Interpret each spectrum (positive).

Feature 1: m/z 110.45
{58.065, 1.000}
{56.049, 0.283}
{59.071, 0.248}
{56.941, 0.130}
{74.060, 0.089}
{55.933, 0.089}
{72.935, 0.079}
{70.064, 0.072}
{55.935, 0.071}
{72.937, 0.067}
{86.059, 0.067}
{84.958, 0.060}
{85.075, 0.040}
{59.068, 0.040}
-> No confident match or formula. tR 3.7 min.

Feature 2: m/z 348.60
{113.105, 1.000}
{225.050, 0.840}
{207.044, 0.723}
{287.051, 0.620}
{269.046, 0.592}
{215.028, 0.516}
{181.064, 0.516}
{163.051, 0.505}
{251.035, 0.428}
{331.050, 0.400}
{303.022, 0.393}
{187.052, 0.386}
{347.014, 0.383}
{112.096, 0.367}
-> Not annotated. tR 3.7 min.

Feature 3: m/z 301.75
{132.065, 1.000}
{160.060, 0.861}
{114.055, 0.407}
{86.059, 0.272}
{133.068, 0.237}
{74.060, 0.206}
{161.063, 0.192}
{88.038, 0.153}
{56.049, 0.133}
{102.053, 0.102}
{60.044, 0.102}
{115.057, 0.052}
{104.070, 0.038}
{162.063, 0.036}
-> Fragments with one fitting formula: 74.060 C3H8NO+, 56.049 C3H6N+. tR 3.7 min.

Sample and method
Source given for the study: Water
Sample: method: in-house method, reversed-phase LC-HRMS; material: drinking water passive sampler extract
